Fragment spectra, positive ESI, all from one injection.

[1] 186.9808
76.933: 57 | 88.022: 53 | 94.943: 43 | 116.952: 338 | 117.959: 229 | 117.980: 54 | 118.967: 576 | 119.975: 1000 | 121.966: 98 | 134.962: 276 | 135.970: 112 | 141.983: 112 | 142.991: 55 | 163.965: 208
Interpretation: Likely inorganic or metal-containing ion. Retention 8.7 min.

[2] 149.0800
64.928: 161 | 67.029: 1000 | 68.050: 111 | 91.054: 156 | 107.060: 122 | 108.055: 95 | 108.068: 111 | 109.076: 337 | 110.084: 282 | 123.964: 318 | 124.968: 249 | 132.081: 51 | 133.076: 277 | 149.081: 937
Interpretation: Small ions: 108.055 C5H6N3+, 68.050 C4H6N+, 67.029 C3H3N2+. Formula: undetermined. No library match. Retention 11.7 min.

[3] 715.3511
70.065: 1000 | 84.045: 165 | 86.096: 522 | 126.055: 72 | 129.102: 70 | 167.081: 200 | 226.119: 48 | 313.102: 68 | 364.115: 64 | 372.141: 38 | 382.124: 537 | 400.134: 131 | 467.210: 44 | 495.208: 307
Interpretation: Small ions: 167.081 C8H11N2O2+, 129.102 C6H13N2O+, 86.096 C5H12N+, 84.045 C4H6NO+, 70.065 C4H8N+. Possible markers: 86.096 (leucine or isoleucine immonium), 84.045 (glutamate or glutamine fragment), 70.065 (proline immonium). Formula: undetermined. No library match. Retention 3.4 min.

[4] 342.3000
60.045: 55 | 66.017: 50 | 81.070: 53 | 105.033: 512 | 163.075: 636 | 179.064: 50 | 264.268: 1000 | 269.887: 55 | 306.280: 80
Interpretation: A weak lead: Cer 20:1;O2, C20H39NO3, [M+H]+. Retention 6.7 min.
Peak formulas, by exact mass: 60.045 C2H6NO+; 81.070 C6H9+; 105.033 C7H5O+; 264.268 C18H34N+; 306.280 C20H36NO+

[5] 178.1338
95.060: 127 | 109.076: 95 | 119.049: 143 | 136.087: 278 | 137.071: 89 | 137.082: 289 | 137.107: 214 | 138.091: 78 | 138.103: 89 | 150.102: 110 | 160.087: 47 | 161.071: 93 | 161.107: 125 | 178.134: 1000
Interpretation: Tentative composition C10H16N3+. This scan alone may not settle the call. Retention 11.7 min.
Peak formulas, by exact mass: 95.060 C5H7N2+; 109.076 C6H9N2+; 136.087 C7H10N3+; 137.107 C8H13N2+; 138.103 C7H12N3+; 150.102 C8H12N3+; 161.107 C10H13N2+; 178.134 C10H16N3+ (precursor)

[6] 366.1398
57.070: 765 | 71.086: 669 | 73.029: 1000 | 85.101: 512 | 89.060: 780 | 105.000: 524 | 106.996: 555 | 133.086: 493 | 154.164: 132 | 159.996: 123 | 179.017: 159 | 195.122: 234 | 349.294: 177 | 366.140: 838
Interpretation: Small ions: 89.060 C4H9O2+, 85.101 C6H13+, 73.029 C3H5O2+, 71.086 C5H11+, 57.070 C4H9+. Possible markers: 89.060 (polyethylene glycol unit). Formula candidates: C15H28NO5S2+ (72% of fragment height). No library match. Retention 6.5 min.

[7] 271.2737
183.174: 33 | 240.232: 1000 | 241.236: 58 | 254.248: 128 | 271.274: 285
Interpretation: [M+H]+ of C16H34N2O; a weak lead is N-[3-(methylamino)propyl]dodecanamide, CCCCCCCCCCCC(=O)NCCCNC or something close to it. Retention 4.9 min.
Ranked candidates for C16H34N2O [M+H]+: N-[3-(methylamino)propyl]dodecanamide, CCCCCCCCCCCC(=O)NCCCNC 0.67; other 0.33
Peak formulas, by exact mass: 240.232 C15H30NO+; 254.248 C16H32NO+; 271.274 C16H35N2O+ (precursor)

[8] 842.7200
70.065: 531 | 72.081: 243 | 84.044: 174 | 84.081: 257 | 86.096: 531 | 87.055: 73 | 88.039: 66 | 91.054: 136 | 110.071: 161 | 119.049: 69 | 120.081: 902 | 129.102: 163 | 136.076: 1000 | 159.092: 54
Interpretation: Small ions: 159.092 C10H11N2+, 136.076 C8H10NO+, 120.081 C8H10N+, 110.071 C5H8N3+, 91.054 C7H7+, 88.039 C3H6NO2+, 87.055 C3H7N2O+, 86.096 C5H12N+, 84.081 C5H10N+, 84.044 C4H6NO+, 72.081 C4H10N+, 70.065 C4H8N+. Possible markers: 136.076 (tyrosine immonium), 120.081 (phenylalanine immonium), 110.071 (histidine immonium). Formula: undetermined. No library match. Retention 4.5 min.

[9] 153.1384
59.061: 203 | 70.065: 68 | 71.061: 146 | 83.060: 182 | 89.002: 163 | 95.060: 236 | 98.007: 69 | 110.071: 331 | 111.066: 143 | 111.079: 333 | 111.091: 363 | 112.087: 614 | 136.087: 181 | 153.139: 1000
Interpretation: Ion formula C9H17N2+; adduct and structure open. This ion alone may not settle the call. Retention 11.7 min.

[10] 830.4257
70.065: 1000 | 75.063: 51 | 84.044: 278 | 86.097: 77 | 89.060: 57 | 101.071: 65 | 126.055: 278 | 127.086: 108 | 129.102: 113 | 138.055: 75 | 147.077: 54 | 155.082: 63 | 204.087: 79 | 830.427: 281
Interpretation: Ion C38H61N7NaO12+, likely [M+Na]+ of C38H61N7O12; structure open. This ion alone may not settle the call. Retention 3.7 min.
Peak formulas, by exact mass: 70.065 C4H8N+; 84.044 C4H6NO+; 86.097 C5H12N+; 89.060 C4H9O2+; 101.071 C4H9N2O+; 126.055 C6H8NO2+; 127.086 C6H11N2O+; 129.102 C6H13N2O+; 138.055 C7H8NO2+; 147.077 C5H11N2O3+; 830.427 C38H61N7NaO12+ (precursor)

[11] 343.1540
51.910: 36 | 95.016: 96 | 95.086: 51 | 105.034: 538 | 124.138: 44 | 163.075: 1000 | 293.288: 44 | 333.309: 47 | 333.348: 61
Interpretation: Likely Di(propylene glycol) dibenzoate, CC(COCC(C)OC(=O)c1ccccc1)OC(=O)c1ccccc1 or a close isomer (C20H22O5, [M+H]+). Likely class: Benzene and substituted derivatives. Retention 5.6 min.
Ranked candidates for C20H22O5 [M+H]+: Di(propylene glycol) dibenzoate, CC(COCC(C)OC(=O)c1ccccc1)OC(=O)c1ccccc1 0.36; 2-(2-benzoyloxypropoxy)propyl benzoate, CC(COC(=O)c1ccccc1)OCC(C)OC(=O)c1ccccc1 0.11; 3-(3-benzoyloxypropoxy)propyl benzoate, O=C(OCCCOCCCOC(=O)c1ccccc1)c1ccccc1 0.10; 2-(1-benzoyloxypropan-2-yloxy)propyl benzoate, CC(COC(=O)c1ccccc1)OC(C)COC(=O)c1ccccc1 0.09; other 0.34
Peak formulas, by exact mass: 95.086 C7H11+; 105.034 C7H5O+; 163.075 C10H11O2+

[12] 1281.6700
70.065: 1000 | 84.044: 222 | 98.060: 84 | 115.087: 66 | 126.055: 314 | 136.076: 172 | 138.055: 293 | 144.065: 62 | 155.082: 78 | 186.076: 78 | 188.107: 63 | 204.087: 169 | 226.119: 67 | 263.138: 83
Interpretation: Small ions: 155.082 C7H11N2O2+, 144.065 C6H10NO3+, 138.055 C7H8NO2+, 136.076 C8H10NO+, 115.087 C5H11N2O+, 84.044 C4H6NO+, 70.065 C4H8N+. Possible markers: 136.076 (tyrosine immonium), 84.044 (glutamate or glutamine fragment), 70.065 (proline immonium). Formula: undetermined. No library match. Retention 3.6 min.

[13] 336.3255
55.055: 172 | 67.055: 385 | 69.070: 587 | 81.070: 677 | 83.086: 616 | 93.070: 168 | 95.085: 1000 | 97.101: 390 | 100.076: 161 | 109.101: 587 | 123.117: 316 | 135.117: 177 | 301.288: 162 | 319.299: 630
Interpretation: A weak lead: FA 22:2 amide, C22H41NO, [M+H]+. Retention 7.2 min.
Peak formulas, by exact mass: 55.055 C4H7+; 67.055 C5H7+; 69.070 C5H9+; 81.070 C6H9+; 83.086 C6H11+; 93.070 C7H9+; 95.085 C7H11+; 97.101 C7H13+; 100.076 C5H10NO+; 109.101 C8H13+; 123.117 C9H15+; 135.117 C10H15+; 301.288 C22H37+; 319.299 C22H39O+

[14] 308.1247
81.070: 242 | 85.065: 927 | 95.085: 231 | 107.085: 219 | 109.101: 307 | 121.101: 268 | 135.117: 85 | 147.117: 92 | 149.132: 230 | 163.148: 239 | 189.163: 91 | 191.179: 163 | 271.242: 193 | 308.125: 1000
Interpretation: Tentative composition C17H19NNaO3+. This ion alone may not settle the call. Retention 5.3 min.
Peak formulas, by exact mass: 81.070 C6H9+; 85.065 C5H9O+; 95.085 C7H11+; 107.085 C8H11+; 109.101 C8H13+; 121.101 C9H13+; 135.117 C10H15+; 147.117 C11H15+; 149.132 C11H17+; 308.125 C17H19NNaO3+ (precursor)

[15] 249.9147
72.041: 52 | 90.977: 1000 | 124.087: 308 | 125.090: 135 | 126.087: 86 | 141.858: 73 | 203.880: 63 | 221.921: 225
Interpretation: Likely inorganic or metal-containing ion. Retention 11.8 min.

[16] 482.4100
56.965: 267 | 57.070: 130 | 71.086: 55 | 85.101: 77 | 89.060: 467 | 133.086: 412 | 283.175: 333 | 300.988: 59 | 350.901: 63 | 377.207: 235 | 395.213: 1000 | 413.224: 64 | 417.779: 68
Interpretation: Small ions: 89.060 C4H9O2+, 85.101 C6H13+, 71.086 C5H11+, 57.070 C4H9+. Possible markers: 89.060 (polyethylene glycol unit). Formula: undetermined. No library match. Retention 7.0 min.

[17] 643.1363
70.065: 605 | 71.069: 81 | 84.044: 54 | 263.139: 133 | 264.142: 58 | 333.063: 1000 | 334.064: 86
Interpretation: Likely Sulfadimethoxine, COc1cc(NS(=O)(=O)c2ccc(N)cc2)nc(OC)n1 (C12H14N4O4S, [2M+Na]+). Likely class: Benzene and substituted derivatives. This ion alone may not settle the call. Retention 3.6 min.
Peak formulas, by exact mass: 70.065 C4H8N+; 84.044 C4H6NO+

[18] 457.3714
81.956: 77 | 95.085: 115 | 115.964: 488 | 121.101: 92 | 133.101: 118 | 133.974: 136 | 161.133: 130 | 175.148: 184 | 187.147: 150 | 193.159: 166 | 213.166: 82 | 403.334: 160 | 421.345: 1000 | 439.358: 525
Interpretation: Small ions: 161.133 C12H17+, 133.101 C10H13+, 121.101 C9H13+, 95.085 C7H11+. Formula: undetermined. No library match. Retention 7.7 min.

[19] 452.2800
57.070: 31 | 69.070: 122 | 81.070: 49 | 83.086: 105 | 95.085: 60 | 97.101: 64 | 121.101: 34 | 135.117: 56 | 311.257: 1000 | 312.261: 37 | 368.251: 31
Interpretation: Formula candidates: C28H38NO4+ (83% of fragment height). Top candidate: [M+H]+ of C28H37NO4. Under C28H38NO4+: fragment formulas: 135.117 C10H15+, 97.101 C7H13+, 95.085 C7H11+, 83.086 C6H11+, 81.070 C6H9+, 69.070 C5H9+. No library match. Retention 5.7 min.

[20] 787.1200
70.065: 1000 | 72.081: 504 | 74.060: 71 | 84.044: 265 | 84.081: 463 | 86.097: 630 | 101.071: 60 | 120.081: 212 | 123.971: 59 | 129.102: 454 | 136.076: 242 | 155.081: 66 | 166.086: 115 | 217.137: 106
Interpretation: Small ions: 136.076 C8H10NO+, 120.081 C8H10N+, 101.071 C4H9N2O+, 86.097 C5H12N+, 84.081 C5H10N+, 84.044 C4H6NO+, 74.060 C3H8NO+, 72.081 C4H10N+, 70.065 C4H8N+. Possible markers: 136.076 (tyrosine immonium), 120.081 (phenylalanine immonium), 86.097 (leucine or isoleucine immonium). Formula: undetermined. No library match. Retention 4.1 min.

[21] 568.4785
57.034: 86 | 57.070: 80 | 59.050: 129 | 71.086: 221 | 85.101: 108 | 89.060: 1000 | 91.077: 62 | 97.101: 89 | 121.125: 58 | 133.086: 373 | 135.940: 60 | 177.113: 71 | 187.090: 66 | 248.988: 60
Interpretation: [M+NH4]+ of C30H62O8; a weak lead is CCCCCCCCCCCCCCCCOCCOCCOCCOCCOCCOCCOCCO or something close to it. Likely class: Organooxygen compounds. Retention 8.4 min.
Ranked candidates for C30H62O8 [M+NH4]+: CCCCCCCCCCCCCCCCOCCOCCOCCOCCOCCOCCOCCO 0.63; other 0.37
Peak formulas, by exact mass: 57.034 C3H5O+; 57.070 C4H9+; 59.050 C3H7O+; 71.086 C5H11+; 85.101 C6H13+; 97.101 C7H13+

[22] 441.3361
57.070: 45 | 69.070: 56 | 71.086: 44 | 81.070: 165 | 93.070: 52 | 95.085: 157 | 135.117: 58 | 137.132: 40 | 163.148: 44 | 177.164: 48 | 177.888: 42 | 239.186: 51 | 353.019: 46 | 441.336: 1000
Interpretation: Tentative composition C29H45O3+. Retention 8.8 min.
Peak formulas, by exact mass: 57.070 C4H9+; 69.070 C5H9+; 71.086 C5H11+; 81.070 C6H9+; 93.070 C7H9+; 95.085 C7H11+; 135.117 C10H15+; 137.132 C10H17+; 163.148 C12H19+; 177.164 C13H21+; 441.336 C29H45O3+ (precursor)

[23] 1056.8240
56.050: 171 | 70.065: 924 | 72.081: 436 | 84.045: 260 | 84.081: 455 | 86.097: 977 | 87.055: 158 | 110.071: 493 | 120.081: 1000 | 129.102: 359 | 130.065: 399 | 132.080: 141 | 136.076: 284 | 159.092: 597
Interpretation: Small ions: 159.092 C10H11N2+, 136.076 C8H10NO+, 132.080 C9H10N+, 130.065 C9H8N+, 120.081 C8H10N+, 110.071 C5H8N3+, 87.055 C3H7N2O+, 86.097 C5H12N+, 84.081 C5H10N+, 84.045 C4H6NO+, 72.081 C4H10N+, 70.065 C4H8N+, 56.050 C3H6N+. Possible markers: 159.092 (tryptophan immonium), 136.076 (tyrosine immonium), 130.065 (indole methylene). Formula: undetermined. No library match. Retention 4.9 min.

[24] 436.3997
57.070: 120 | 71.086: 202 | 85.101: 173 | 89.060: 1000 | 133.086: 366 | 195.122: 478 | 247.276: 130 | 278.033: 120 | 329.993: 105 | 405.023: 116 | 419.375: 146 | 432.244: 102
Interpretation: [M+NH4]+ of C24H50O5; a weak lead is 2-[2-[2-(2-hexadecoxyethoxy)ethoxy]ethoxy]ethanol, CCCCCCCCCCCCCCCCOCCOCCOCCOCCO or something close to it. Likely class: Organooxygen compounds. Retention 8.5 min.
Ranked candidates for C24H50O5 [M+NH4]+: 2-[2-[2-(2-hexadecoxyethoxy)ethoxy]ethoxy]ethanol, CCCCCCCCCCCCCCCCOCCOCCOCCOCCO 0.69; other 0.31
Peak formulas, by exact mass: 57.070 C4H9+; 71.086 C5H11+; 85.101 C6H13+; 195.122 C8H19O5+; 419.375 C24H51O5+

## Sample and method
Organism: Homo sapiens
Acquired on: Q Exactive
Preparation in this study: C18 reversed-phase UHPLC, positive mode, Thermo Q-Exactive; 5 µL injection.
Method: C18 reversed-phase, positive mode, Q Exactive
Time: 19:00
Data set: SEED - - part 1 Jan 2018
MassIVE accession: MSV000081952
